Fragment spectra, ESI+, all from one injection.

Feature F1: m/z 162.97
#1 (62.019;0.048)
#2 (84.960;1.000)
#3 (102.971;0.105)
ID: Reads as inorganic or metal-containing ion. (p = 0.80). RT 1.6 min.

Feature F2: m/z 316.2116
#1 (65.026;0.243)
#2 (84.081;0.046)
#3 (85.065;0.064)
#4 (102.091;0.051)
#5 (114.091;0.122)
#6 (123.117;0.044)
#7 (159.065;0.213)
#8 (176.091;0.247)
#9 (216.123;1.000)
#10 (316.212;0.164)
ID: Fragments with one fitting formula: 114.091 C6H12NO+, 102.091 C5H12NO+, 85.065 C5H9O+. RT 1.3 min.

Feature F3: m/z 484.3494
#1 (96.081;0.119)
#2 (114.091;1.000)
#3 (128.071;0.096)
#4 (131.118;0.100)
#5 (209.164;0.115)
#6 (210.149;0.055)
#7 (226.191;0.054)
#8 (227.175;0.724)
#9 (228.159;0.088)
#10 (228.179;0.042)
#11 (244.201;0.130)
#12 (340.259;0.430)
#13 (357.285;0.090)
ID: Fragments with one fitting formula: 131.118 C6H15N2O+, 128.071 C6H10NO2+, 114.091 C6H12NO+, 96.081 C6H10N+. RT 1.6 min.

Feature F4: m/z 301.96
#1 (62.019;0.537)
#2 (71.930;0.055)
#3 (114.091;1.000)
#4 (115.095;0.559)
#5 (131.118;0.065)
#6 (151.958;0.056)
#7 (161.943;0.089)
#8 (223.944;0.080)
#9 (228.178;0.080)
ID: Reads as inorganic or metal-containing ion. A better scan would help confirm this. (p = 0.78). RT 1.5 min.

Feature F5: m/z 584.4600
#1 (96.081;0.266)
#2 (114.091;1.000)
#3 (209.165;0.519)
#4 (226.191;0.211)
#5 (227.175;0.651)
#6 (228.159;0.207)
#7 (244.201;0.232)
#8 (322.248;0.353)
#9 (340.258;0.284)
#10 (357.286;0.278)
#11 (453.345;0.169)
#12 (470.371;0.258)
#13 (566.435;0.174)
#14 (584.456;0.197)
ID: Fragments with one fitting formula: 114.091 C6H12NO+, 96.081 C6H10N+. RT 1.6 min.

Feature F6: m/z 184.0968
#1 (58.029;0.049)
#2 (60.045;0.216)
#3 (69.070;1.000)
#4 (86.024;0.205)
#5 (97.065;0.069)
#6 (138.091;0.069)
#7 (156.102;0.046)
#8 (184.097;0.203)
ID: Fragments with one fitting formula: 97.065 C6H9O+, 86.024 C3H4NO2+. RT 1.4 min.

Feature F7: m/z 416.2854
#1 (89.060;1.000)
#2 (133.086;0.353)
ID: Fragments with one fitting formula: 89.060 C4H9O2+. Often a marker: 89.060 (polyethylene glycol unit); isomers are possible. RT 1.5 min.

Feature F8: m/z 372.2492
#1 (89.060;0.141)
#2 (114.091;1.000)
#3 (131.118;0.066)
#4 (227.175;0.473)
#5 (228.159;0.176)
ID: Fragments with one fitting formula: 131.118 C6H15N2O+, 114.091 C6H12NO+, 89.060 C4H9O2+. RT 1.6 min.

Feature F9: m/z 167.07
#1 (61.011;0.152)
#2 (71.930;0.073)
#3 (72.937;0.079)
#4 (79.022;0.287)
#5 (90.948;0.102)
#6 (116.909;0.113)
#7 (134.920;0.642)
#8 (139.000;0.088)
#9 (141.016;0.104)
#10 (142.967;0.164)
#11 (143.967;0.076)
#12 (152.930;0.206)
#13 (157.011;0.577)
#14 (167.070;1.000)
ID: Unknown. RT 1.3 min.

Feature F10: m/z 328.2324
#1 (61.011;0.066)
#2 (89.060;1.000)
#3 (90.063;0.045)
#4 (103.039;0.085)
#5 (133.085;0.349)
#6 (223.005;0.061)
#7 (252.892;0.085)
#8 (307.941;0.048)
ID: Fragments with one fitting formula: 103.039 C4H7O3+, 89.060 C4H9O2+. Often a marker: 89.060 (polyethylene glycol unit); isomers are possible. RT 1.3 min.

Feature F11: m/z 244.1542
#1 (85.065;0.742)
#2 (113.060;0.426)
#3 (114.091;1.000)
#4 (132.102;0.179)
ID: Fragments with one fitting formula: 132.102 C6H14NO2+, 114.091 C6H12NO+, 113.060 C6H9O2+, 85.065 C5H9O+. RT 1.6 min.

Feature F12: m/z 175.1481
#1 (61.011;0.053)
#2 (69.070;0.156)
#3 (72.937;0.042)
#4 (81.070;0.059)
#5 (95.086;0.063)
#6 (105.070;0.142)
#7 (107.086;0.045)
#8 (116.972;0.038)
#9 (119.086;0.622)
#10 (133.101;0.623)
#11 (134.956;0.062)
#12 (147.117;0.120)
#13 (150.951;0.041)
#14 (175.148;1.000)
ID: Fragments with one fitting formula: 147.117 C11H15+, 119.086 C9H11+, 107.086 C8H11+, 105.070 C8H9+, 95.086 C7H11+, 81.070 C6H9+, 69.070 C5H9+. RT 1.5 min.

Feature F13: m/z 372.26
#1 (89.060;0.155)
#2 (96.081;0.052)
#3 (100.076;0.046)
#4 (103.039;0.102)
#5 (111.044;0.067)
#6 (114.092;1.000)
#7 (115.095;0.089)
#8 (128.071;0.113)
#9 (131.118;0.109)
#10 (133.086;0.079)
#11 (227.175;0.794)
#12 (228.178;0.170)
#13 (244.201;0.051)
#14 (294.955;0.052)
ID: Fragments with one fitting formula: 131.118 C6H15N2O+, 128.071 C6H10NO2+, 114.092 C6H12NO+, 111.044 C6H7O2+, 103.039 C4H7O3+, 96.081 C6H10N+, 89.060 C4H9O2+. Often a marker: 89.060 (polyethylene glycol unit); isomers are possible. RT 1.3 min.

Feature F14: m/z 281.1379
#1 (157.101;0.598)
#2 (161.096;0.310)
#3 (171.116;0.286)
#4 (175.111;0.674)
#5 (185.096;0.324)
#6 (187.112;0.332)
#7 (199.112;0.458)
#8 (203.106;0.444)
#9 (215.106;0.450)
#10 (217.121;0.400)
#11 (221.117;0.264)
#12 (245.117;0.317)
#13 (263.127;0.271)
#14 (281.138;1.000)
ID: Fragments with one fitting formula: 171.116 C13H15+, 161.096 C11H13O+, 157.101 C12H13+. RT 1.2 min.

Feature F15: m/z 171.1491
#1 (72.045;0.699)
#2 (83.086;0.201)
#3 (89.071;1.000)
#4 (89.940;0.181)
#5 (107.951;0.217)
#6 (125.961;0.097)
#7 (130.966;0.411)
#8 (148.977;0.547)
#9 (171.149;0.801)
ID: Fragments with one fitting formula: 89.071 C3H9N2O+, 83.086 C6H11+, 72.045 C3H6NO+. RT 1.4 min.

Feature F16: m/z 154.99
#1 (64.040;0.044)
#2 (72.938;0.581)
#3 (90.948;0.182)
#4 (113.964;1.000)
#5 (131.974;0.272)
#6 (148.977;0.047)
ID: Reads as inorganic or metal-containing ion. (p = 0.80). RT 1.5 min.

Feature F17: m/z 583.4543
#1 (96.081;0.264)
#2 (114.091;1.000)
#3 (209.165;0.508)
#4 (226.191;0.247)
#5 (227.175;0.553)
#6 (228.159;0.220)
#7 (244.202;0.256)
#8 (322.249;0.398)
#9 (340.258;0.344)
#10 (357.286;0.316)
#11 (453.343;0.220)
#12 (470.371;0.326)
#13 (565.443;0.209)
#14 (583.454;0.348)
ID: Fragments with one fitting formula: 114.091 C6H12NO+, 96.081 C6H10N+. RT 1.6 min.

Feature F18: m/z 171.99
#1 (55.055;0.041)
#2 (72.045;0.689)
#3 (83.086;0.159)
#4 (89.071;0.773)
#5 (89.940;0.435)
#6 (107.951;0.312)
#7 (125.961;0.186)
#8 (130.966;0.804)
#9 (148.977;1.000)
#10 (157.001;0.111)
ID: Reads as inorganic or metal-containing ion. (p = 0.80). RT 1.4 min.

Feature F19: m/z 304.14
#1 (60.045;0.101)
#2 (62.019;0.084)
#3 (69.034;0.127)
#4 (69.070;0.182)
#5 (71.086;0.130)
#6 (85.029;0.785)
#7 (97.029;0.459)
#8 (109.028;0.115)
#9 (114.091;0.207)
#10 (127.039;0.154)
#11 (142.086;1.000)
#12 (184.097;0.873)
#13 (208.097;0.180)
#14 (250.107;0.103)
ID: Fragments with one fitting formula: 142.086 C7H12NO2+, 127.039 C6H7O3+, 114.091 C6H12NO+, 109.028 C6H5O2+, 97.029 C5H5O2+, 85.029 C4H5O2+, 69.034 C4H5O+, 60.045 C2H6NO+. RT 1.4 min.

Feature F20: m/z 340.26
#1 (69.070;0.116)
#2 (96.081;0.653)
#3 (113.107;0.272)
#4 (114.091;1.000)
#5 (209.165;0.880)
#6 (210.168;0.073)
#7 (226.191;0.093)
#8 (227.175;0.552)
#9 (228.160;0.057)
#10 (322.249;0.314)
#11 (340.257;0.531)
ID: Fragments with one fitting formula: 114.091 C6H12NO+, 113.107 C6H13N2+, 96.081 C6H10N+, 69.070 C5H9+. RT 1.4 min.

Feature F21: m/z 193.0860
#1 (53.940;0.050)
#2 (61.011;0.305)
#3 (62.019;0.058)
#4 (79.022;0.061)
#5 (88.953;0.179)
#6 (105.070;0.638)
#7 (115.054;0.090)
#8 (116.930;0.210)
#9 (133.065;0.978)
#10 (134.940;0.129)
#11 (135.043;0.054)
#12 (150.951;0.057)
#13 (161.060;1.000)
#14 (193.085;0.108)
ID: Fragments with one fitting formula: 115.054 C9H7+, 105.070 C8H9+. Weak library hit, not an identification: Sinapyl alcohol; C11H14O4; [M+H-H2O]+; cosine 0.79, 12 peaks. RT 1.3 min.

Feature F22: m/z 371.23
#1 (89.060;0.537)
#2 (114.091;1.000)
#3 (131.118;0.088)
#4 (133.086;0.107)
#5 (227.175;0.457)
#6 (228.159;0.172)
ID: Fragments with one fitting formula: 131.118 C6H15N2O+, 114.091 C6H12NO+, 89.060 C4H9O2+. Often a marker: 89.060 (polyethylene glycol unit); isomers are possible. RT 1.6 min.

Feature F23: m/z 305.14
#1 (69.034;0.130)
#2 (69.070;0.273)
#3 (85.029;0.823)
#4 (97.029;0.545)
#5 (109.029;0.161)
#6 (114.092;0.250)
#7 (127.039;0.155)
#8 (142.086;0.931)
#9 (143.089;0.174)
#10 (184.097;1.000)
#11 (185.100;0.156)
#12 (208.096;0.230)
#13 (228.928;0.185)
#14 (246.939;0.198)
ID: Fragments with one fitting formula: 127.039 C6H7O3+, 114.092 C6H12NO+, 109.029 C6H5O2+, 97.029 C5H5O2+, 85.029 C4H5O2+. RT 1.4 min.

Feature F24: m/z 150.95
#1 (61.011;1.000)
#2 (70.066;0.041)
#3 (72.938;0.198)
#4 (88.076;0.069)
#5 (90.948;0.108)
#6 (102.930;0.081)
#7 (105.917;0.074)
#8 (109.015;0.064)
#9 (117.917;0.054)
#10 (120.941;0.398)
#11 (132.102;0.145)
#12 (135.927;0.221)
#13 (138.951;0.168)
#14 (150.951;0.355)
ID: Reads as inorganic or metal-containing ion. A better scan would help confirm this. (p = 0.78). RT 1.4 min.

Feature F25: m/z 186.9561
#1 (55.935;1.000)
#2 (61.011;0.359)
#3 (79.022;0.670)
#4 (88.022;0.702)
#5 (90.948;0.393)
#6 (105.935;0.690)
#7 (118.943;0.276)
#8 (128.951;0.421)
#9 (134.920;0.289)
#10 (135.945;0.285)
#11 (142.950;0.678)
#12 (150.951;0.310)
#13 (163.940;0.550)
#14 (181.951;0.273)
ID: Reads as inorganic or metal-containing ion. (p = 0.80). RT 1.3 min.

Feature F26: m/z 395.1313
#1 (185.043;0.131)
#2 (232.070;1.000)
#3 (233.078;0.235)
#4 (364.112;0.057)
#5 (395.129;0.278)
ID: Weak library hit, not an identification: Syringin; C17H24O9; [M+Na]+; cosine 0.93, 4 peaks. RT 1.3 min.

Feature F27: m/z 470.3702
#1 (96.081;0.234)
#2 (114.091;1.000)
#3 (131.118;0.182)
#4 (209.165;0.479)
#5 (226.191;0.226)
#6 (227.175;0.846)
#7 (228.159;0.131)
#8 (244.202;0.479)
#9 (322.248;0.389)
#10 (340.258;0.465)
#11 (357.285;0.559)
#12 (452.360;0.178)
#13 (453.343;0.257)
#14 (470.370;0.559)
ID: Fragments with one fitting formula: 131.118 C6H15N2O+, 114.091 C6H12NO+, 96.081 C6H10N+. RT 1.4 min.

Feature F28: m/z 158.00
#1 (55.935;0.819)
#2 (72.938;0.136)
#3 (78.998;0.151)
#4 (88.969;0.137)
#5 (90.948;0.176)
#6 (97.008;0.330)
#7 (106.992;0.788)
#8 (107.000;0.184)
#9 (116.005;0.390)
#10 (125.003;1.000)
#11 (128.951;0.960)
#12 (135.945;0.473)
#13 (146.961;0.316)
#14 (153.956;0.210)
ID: Reads as inorganic or metal-containing ion. (p = 0.80). RT 1.4 min.

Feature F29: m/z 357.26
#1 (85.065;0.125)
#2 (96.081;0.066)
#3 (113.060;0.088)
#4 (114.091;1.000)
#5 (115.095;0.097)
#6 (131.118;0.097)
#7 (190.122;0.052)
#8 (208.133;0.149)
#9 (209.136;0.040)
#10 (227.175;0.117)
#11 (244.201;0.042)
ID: Fragments with one fitting formula: 131.118 C6H15N2O+, 114.091 C6H12NO+, 113.060 C6H9O2+, 96.081 C6H10N+, 85.065 C5H9O+. RT 1.6 min.

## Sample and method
Species: Euphorbiaceae
Instrument: Q-Exactive Plus
Preparation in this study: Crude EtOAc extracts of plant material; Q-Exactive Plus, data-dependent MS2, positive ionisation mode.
Setting: New Caledonia
Extract: ethyl acetate
Material: plant crude extract
Method: Q-Exactive Plus, ddMS2, positive mode
Study: New Caledonian Euphorbiaceae part1
